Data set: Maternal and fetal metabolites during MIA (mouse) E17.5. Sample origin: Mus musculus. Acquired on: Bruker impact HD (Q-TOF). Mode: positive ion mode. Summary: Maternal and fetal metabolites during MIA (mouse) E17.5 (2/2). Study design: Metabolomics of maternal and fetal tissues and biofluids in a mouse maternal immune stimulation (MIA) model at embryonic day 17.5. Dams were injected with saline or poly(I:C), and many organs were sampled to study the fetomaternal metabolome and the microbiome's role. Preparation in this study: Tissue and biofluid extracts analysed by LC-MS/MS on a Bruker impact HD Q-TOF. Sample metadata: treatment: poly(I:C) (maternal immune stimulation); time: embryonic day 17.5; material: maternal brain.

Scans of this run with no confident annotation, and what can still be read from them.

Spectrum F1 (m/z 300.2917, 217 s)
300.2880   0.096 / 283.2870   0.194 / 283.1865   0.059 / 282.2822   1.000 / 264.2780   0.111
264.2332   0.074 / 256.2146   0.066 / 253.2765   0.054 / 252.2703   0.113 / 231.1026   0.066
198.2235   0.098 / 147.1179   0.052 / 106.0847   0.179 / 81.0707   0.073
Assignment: Composition C18H38NO2+; not identified further.

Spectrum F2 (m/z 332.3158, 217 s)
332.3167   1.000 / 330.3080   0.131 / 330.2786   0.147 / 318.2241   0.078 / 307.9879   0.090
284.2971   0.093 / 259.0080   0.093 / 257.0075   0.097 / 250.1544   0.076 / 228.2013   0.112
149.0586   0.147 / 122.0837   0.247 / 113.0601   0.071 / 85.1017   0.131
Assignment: Tentative composition C19H42NO3+. A better scan would help confirm this.

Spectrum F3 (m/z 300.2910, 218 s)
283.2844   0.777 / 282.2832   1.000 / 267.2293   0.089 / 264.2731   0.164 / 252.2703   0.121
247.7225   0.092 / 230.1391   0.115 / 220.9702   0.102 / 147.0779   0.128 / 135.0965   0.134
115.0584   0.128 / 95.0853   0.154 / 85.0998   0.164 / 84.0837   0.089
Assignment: Composition C18H38NO2+; not identified further.

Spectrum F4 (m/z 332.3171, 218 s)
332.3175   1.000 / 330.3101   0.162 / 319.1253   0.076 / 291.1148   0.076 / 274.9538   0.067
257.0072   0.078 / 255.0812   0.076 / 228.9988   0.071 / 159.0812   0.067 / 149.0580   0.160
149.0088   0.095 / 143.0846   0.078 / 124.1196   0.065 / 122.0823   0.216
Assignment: Tentative composition C19H42NO3+. A better scan would help confirm this.

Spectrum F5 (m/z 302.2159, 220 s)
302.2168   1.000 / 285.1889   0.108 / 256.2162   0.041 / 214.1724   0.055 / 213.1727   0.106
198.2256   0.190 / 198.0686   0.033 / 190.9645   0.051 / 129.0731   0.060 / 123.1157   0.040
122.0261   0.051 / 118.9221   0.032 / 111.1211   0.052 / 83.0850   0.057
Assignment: Tentative composition C16H32NO2S+. A better scan would help confirm this.

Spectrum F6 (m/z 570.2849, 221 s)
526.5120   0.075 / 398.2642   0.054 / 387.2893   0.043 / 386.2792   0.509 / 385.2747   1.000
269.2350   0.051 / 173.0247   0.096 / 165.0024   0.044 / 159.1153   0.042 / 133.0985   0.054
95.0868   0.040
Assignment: Tentative composition C28H45NO9P+. Confidence 0.80.
Fragment ions: m/z 387.2893 C25H39O3+ (loss of C3H6NO6P)

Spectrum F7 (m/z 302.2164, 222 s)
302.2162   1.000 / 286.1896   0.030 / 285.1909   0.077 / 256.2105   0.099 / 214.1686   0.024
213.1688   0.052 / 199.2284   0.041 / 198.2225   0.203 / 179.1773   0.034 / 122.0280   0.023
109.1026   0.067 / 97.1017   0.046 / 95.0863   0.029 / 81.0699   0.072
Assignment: Tentative composition C16H32NO2S+. A better scan would help confirm this. Confidence 0.85.
Fragment ions: m/z 302.2162 C16H32NO2S+ precursor | m/z 256.2105 C15H30NS+ (loss of CH2O2) | m/z 213.1688 C13H25S+ (loss of C3H7NO2) | m/z 198.2225 C13H28N+ (loss of C3H4O2S) | m/z 122.0280 C3H8NO2S+ (loss of C13H24) | m/z 97.1017 C7H13+ | m/z 95.0863 C7H11+ | m/z 81.0699 C6H9+

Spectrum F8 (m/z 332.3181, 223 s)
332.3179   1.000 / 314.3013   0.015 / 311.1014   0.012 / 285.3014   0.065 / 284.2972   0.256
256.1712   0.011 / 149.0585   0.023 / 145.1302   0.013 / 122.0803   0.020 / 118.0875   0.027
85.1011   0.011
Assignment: Tentative composition C19H42NO3+. A better scan would help confirm this. Confidence 0.79.
Fragment ions: m/z 332.3179 C19H42NO3+ precursor | m/z 284.2972 C18H38NO+ (loss of CH4O2) | m/z 118.0875 C5H12NO2+ | m/z 85.1011 C6H13+
